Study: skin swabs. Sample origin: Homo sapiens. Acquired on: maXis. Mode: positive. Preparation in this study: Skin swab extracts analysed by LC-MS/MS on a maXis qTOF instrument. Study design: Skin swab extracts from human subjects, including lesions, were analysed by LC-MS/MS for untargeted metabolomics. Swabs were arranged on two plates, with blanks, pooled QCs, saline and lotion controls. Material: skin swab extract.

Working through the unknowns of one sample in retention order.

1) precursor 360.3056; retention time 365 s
# > 40 %
254.248 [C16H32NO+ loss of C4H10O3]
# 10–40 %
255.253, 360.309 [precursor]
Result: Tentative composition C20H42NO4+.

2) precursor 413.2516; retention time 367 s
# > 40 %
151.098 [C6H15O4+], 333.300 [C19H41O4+ loss of SO3]
# 10–40 %
334.308
# ≤ 10 %
82.023, 85.102, 89.059, 90.068, 99.114, 127.153, 133.085 [C6H13O3+], 134.091, 152.099, 167.109, 335.307
Result: [M+H]+ of C19H40O7S; a weak lead is 2-[2-(2-tridecoxyethoxy)ethoxy]ethyl hydrogen sulfate, CCCCCCCCCCCCCOCCOCCOCCOS(=O)(=O)O or something close to it. Likely class: Organic sulfuric acids and derivatives.
Candidates for C19H40O7S [M+H]+, with the chance of each: 2-[2-(2-tridecoxyethoxy)ethoxy]ethyl hydrogen sulfate, CCCCCCCCCCCCCOCCOCCOCCOS(=O)(=O)O (57%); other (43%)

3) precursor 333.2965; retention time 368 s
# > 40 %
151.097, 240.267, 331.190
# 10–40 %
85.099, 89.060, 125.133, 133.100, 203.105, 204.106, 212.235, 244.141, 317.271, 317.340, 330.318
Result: Tentative composition C19H41O4+. A better scan would help confirm this.

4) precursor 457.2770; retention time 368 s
# > 40 %
377.326 [C21H45O5+ loss of SO3]
# 10–40 %
195.124 [C8H19O5+], 378.328
# ≤ 10 %
89.062, 133.086 [C6H13O3+], 177.111 [C8H17O4+], 196.124
Result: [M+H]+ of C21H44O8S; a weak lead is CCCCCCCCCCCCCOCCOCCOCCOCCOS(=O)(=O)O or something close to it. Likely class: Organic sulfuric acids and derivatives.
Candidates for C21H44O8S [M+H]+, with the chance of each: CCCCCCCCCCCCCOCCOCCOCCOCCOS(=O)(=O)O (63%); other (37%)

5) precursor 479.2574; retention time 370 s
# > 40 %
399.307 [C21H44NaO5+ loss of SO3]
# 10–40 %
400.314, 479.263 [precursor]
# ≤ 10 %
401.314
Result: Likely CCCCCCCCCCCCCOCCOCCOCCOCCOS(=O)(=O)O or a close isomer (C21H44O8S, [M+Na]+). Likely class: Organic sulfuric acids and derivatives.
Candidates for C21H44O8S [M+Na]+, with the chance of each: CCCCCCCCCCCCCOCCOCCOCCOCCOS(=O)(=O)O (77%); other (23%)

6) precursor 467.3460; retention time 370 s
# > 40 %
467.349 [precursor]
# 10–40 %
121.100 [C9H13+], 133.091, 175.146 [C13H19+], 177.112, 187.147 [C14H19+], 189.163 [C14H21+], 201.162 [C15H21+], 212.237, 215.179 [C16H23+], 219.174 [C15H23O+], 229.192, 360.251, 407.335 [C29H43O+ loss of C2H4O2]
Result: Tentative composition C31H47O3+. A better scan would help confirm this.
Candidates for C31H50O5 [M+H-2H2O]+, with the chance of each: Tormentic acid methyl ester, COC(=O)C12CCC(C)C(C)(O)C1C1=CCC3C4(C)CC(O)C(O)C(C)(C)C4CCC3(C)C1(C)CC2 (10%); other (90%)

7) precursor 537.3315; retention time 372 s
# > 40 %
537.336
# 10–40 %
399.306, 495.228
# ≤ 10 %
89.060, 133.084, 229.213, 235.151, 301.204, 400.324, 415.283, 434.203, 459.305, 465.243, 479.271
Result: By mass alone: 89.060 C4H9O2+. Possible markers: 89.060 (polyethylene glycol unit).

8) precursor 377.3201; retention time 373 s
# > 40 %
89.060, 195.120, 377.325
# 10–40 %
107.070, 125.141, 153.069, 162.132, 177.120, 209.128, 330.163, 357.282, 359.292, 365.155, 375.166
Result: By mass alone: 107.070 C4H11O3+, 89.060 C4H9O2+. Possible markers: 89.060 (polyethylene glycol unit).

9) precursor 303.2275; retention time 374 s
# > 40 %
123.115 [C9H15+ loss of C11H16O2], 193.122 [C12H17O2+ loss of C8H14], 257.227 [C19H29+ loss of CH2O2]
# 10–40 %
109.101 [C8H13+ loss of C12H18O2], 147.118 [C11H15+ loss of C9H16O2], 149.130 [C11H17+ loss of C9H14O2], 179.107 [C11H15O2+ loss of C9H16], 201.164 [C15H21+ loss of C5H10O2], 205.123 [C13H17O2+ loss of C7H14], 219.135, 247.171 [C16H23O2+ loss of C4H8], 255.211 [C19H27+ loss of CH4O2], 285.219 [C20H29O+ loss of H2O], 301.214
Result: Tentative composition C20H31O2+.

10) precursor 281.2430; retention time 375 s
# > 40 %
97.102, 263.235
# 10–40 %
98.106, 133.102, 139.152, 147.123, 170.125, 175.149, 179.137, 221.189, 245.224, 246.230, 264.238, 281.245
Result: Losses from the precursor: 2 H2O to 245.224.

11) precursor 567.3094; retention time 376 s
# > 40 %
487.360 [C25H52NaO7+ loss of SO3]
# 10–40 %
443.336 [C23H48NaO6+ loss of C2H4O4S], 488.362
# ≤ 10 %
444.336, 489.367
Result: [M+Na]+ of C25H52O10S; a weak lead is CCCCCCCCCCCCCOCCOCCOCCOCCOCCOCCOS(=O)(=O)O or something close to it. A better scan would help confirm this.
Candidates for C25H52O10S [M+Na]+, with the chance of each: CCCCCCCCCCCCCOCCOCCOCCOCCOCCOCCOS(=O)(=O)O (51%); other (49%)

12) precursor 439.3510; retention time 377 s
# > 40 %
109.100 [C8H13+], 439.355 [precursor]
# 10–40 %
155.098, 199.147 [C15H19+], 203.175, 217.162, 217.194 [C16H25+], 219.211 [C16H27+], 227.200 [C14H27O2+], 293.149, 329.248 [C22H33O2+ loss of C8H14], 355.310, 383.297 [C26H39O2+ loss of C4H8], 421.365
Result: Tentative composition C30H47O2+. A better scan would help confirm this.

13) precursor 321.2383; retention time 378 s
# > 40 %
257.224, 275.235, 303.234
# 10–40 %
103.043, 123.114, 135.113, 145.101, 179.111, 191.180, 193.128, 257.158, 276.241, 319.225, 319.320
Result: Composition C20H33O3+; not identified further. A better scan would help confirm this.

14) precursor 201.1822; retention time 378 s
# > 40 %
201.186 [precursor]
# 10–40 %
103.074 [C5H11O2+ loss of C7H14]
# ≤ 10 %
83.048 [C5H7O+ loss of C7H18O], 87.080 [C5H11O+ loss of C7H14O], 89.062, 95.126, 101.057, 115.076 [C6H11O2+ loss of C6H14], 117.090 [C6H13O2+ loss of C6H12], 131.106 [C7H15O2+ loss of C5H10], 143.112, 159.138 [C9H19O2+ loss of C3H6], 176.970, 184.158
Result: Ion C12H25O2+, likely [M+H]+ of C12H24O2; structure open. Likely class: Fatty Acyls. A better scan would help confirm this.

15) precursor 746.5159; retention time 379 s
# > 40 %
227.201 [C14H27O2+], 746.521 [precursor]
# 10–40 %
228.203, 619.435 [C33H63O10+ loss of C3H13NO4], 620.440, 663.466 [C35H67O11+ loss of CH9NO3], 664.468 [C34H66NO11+ loss of C2H10O3], 729.502 [C36H73O14+ loss of NH3]
# ≤ 10 %
89.062, 133.086 [C6H13O3+], 177.112 [C8H17O4+], 545.261, 621.433, 685.467 [C34H69O13+ loss of C2H7NO]
Result: Tentative composition C36H76NO14+. A better scan would help confirm this.
Candidates for C36H72O14 [M+NH4]+, with the chance of each: CCCCCCCCCCCC(=O)OCCOCCOCCOCCOCCOCCOCCOCCOCCOCCOCCOCCO (38%); other (62%)

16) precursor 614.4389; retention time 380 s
# > 40 %
227.200 [C14H27O2+], 614.446 [precursor]
# 10–40 %
228.204, 531.386 [C29H55O8+ loss of CH9NO3], 597.417 [C30H61O11+ loss of NH3]
# ≤ 10 %
133.085 [C6H13O3+], 532.389, 598.425
Result: [M+NH4]+ of C30H60O11; a weak lead is CCCCCCCCCCCC(=O)OCCOCCOCCOCCOCCOCCOCCOCCOCCO or something close to it. Likely class: Fatty Acyls.
Candidates for C30H60O11 [M+NH4]+, with the chance of each: CCCCCCCCCCCC(=O)OCCOCCOCCOCCOCCOCCOCCOCCOCCO (68%); other (32%)

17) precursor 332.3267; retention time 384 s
# > 40 %
91.056 [C7H7+], 240.269 [C16H34N+ loss of C7H8]
# 10–40 %
137.134, 241.269
# ≤ 10 %
92.056, 112.114, 121.064, 133.091, 177.055, 189.040, 199.136, 227.211, 242.259, 279.206
Result: Likely Benzyl-dimethyl-tetradecylammonium, CCCCCCCCCCCCCC[N+](C)(C)Cc1ccccc1 or a close isomer (C23H42N, [M]+). Likely class: Benzene and substituted derivatives. A better scan would help confirm this.
Candidates for C23H42N [M]+, with the chance of each: Benzyl-dimethyl-tetradecylammonium, CCCCCCCCCCCCCC[N+](C)(C)Cc1ccccc1 (89%); other (11%)

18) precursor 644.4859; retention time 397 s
# > 40 %
644.493 [precursor]
# 10–40 %
627.467 [C32H67O11+ loss of NH3]
# ≤ 10 %
89.060 [C4H9O2+], 117.091 [C6H13O2+], 131.072 [C6H11O3+], 133.087 [C6H13O3+], 177.111 [C8H17O4+], 221.138 [C10H21O5+], 257.247 [C16H33O2+], 301.278, 397.243, 459.290, 628.468, 629.473
Result: Ion C32H70NO11+, likely [M+NH4]+ of C32H66O11; structure open. A better scan would help confirm this.
Candidates for C32H66O11 [M+NH4]+, with the chance of each: CCCCCCCCCCCCOCCOCCOCCOCCOCCOCCOCCOCCOCCOCCO (28%); CCCCCCCCCCCCC(O)COCCOCCOCCOCCOCCOCCOCCOCCOCCO (3%); other (69%)

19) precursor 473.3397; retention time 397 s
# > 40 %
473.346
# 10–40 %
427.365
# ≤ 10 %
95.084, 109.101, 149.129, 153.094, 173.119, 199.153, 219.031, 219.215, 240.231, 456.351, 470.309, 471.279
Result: Tentative composition C24H50NaO7+. This ion alone may not settle the call.

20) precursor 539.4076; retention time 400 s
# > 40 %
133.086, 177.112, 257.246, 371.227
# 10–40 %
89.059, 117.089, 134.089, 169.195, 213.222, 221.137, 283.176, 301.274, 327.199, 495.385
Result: By mass alone: 169.195 C12H25+, 89.059 C4H9O2+. Possible markers: 89.059 (polyethylene glycol unit).

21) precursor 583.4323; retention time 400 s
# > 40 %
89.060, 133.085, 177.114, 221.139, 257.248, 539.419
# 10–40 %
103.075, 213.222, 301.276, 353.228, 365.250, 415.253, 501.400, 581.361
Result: By mass alone: 89.060 C4H9O2+. Possible markers: 89.060 (polyethylene glycol unit). Candidate ion formulas, none certain: C32H59N2O7+ (84% of fragment height).

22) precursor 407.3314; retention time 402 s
# > 40 %
407.337 [precursor]
# 10–40 %
89.060, 133.086, 239.149 [C10H23O6+ loss of C12H24]
# ≤ 10 %
85.101 [C6H13+], 113.133 [C8H17+], 151.096 [C6H15O4+], 169.196 [C12H25+], 177.111, 213.221 [C14H29O+ loss of C8H18O5], 240.154, 257.248 [C16H33O2+ loss of C6H14O4], 301.273 [C18H37O3+ loss of C4H10O3], 363.311 [C20H43O5+ loss of C2H4O]
Result: [M+H]+ of C22H46O6; a weak lead is Laureth-5, CCCCCCCCCCCCOCCOCCOCCOCCOCCO or something close to it. Likely class: Organooxygen compounds.
Candidates for C22H46O6 [M+H]+, with the chance of each: Laureth-5, CCCCCCCCCCCCOCCOCCOCCOCCOCCO (40%); CCCCCCCCC(C)CCOCCOCCOCCOCCOCCO (3%); other (57%)

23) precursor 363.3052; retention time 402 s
# > 40 %
89.060, 133.086, 195.123 [C8H19O5+ loss of C12H24]
# 10–40 %
177.113, 257.249 [C16H33O2+ loss of C4H10O3]
# ≤ 10 %
90.063, 99.115, 107.070 [C4H11O3+], 127.149, 134.090, 151.096 [C6H15O4+], 169.196 [C12H25+ loss of C8H18O5], 196.125, 213.220 [C14H29O+ loss of C6H14O4]
Result: [M+H]+ of C20H42O5; a weak lead is 3,6,9,12-Tetraoxatetracosan-1-ol, CCCCCCCCCCCCOCCOCCOCCOCCO or something close to it. Likely class: Organooxygen compounds.
Candidates for C20H42O5 [M+H]+, with the chance of each: 3,6,9,12-Tetraoxatetracosan-1-ol, CCCCCCCCCCCCOCCOCCOCCOCCO (41%); other (59%)

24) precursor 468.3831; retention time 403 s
# > 40 %
451.362 [C24H51O7+ loss of NH3], 468.390 [precursor]
# 10–40 %
133.085, 283.174 [C12H27O7+ loss of C12H27N], 452.367
# ≤ 10 %
89.061, 257.245 [C16H33O2+], 284.176, 301.272, 339.238, 407.344, 453.368, 466.401, 466.534
Result: [M+NH4]+ of C24H50O7; a weak lead is Hexaethylene glycol monododecyl ether, CCCCCCCCCCCCOCCOCCOCCOCCOCCOCCO or something close to it. Likely class: Organooxygen compounds.
Candidates for C24H50O7 [M+NH4]+, with the chance of each: Hexaethylene glycol monododecyl ether, CCCCCCCCCCCCOCCOCCOCCOCCOCCOCCO (68%); other (32%)

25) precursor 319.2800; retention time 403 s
# > 40 %
151.097 [C6H15O4+ loss of C12H24], 319.284 [precursor]
# 10–40 %
89.060, 133.085
# ≤ 10 %
85.103 [C6H13+], 99.117, 107.070 [C4H11O3+], 152.099, 257.252
Result: Ion C18H39O4+, likely [M+H]+ of C18H38O4; structure open. Likely class: Organooxygen compounds.
Candidates for C18H38O4 [M+H]+, with the chance of each: Triethylene Glycol Monododecyl Ether, CCCCCCCCCCCCOCCOCCOCCO (30%); other (70%)

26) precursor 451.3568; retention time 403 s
# > 40 %
133.085, 177.111, 407.336 [C22H47O6+ loss of C2H4O], 451.361 [precursor]
# 10–40 %
89.061, 257.248 [C16H33O2+ loss of C8H18O5], 283.179, 284.178, 408.335, 417.232
# ≤ 10 %
127.145, 239.146 [C10H23O6+], 301.273 [C18H37O3+ loss of C6H14O4], 434.232
Result: Ion C24H51O7+, likely [M+H]+ of C24H50O7; structure open. A better scan would help confirm this.
Candidates for C24H50O7 [M+H]+, with the chance of each: Hexaethylene glycol monododecyl ether, CCCCCCCCCCCCOCCOCCOCCOCCOCCOCCO (30%); CCCCCCCOCCOCCOCCOCCOCCOCCOCCCCC (8%); CCCCCCCCOCCOCCOCCOCCOCCOCCCCCCO (4%); CCCCCCCCOCCOCCOCCOCCOCCOCCOCCCC (4%); CCCCCCOCCOCCOCCOCCOCCOCCOCCCCCC (3%); other (51%)

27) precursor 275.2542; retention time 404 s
# > 40 %
107.070 [C4H11O3+ loss of C12H24]
# 10–40 %
85.099 [C6H13+ loss of C10H22O3], 89.060, 113.134 [C8H17+ loss of C8H18O3], 169.199, 205.079, 215.009, 233.003
# ≤ 10 %
259.159, 259.235
Result: Ion C16H35O3+, likely [M+H]+ of C16H34O3; structure open.
Candidates for C16H34O3 [M+H]+, with the chance of each: 2-(2-dodecoxyethoxy)ethanol, CCCCCCCCCCCCOCCOCCO (33%); other (67%)

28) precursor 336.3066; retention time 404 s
# > 40 %
319.284 [C18H39O4+ loss of NH3]
# 10–40 %
89.060, 151.095 [C6H15O4+ loss of C12H27N]
# ≤ 10 %
87.042 [C4H7O2+], 113.127, 123.119, 133.073, 134.089, 163.149 [C12H19+ loss of C6H23NO4], 275.260 [C16H35O3+ loss of C2H7NO], 284.207, 296.014, 297.237, 320.288
Result: [M+NH4]+ of C18H38O4; a weak lead is Triethylene Glycol Monododecyl Ether, CCCCCCCCCCCCOCCOCCOCCO or something close to it. Likely class: Organooxygen compounds.
Candidates for C18H38O4 [M+NH4]+, with the chance of each: Triethylene Glycol Monododecyl Ether, CCCCCCCCCCCCOCCOCCOCCO (58%); 2-[2-[2-(9-methylundecoxy)ethoxy]ethoxy]ethanol, CCC(C)CCCCCCCCOCCOCCOCCO (5%); 2-[2-[2-(5-methylundecoxy)ethoxy]ethoxy]ethanol, CCCCCCC(C)CCCCOCCOCCOCCO (3%); 2-[2-[2-(10-methylundecoxy)ethoxy]ethoxy]ethanol, CC(C)CCCCCCCCCOCCOCCOCCO (3%); other (31%)

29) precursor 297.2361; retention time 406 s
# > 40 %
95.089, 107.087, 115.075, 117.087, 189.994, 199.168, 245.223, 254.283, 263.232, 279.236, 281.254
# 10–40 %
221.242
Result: Tentative composition C16H34NaO3+. This ion alone may not settle the call.
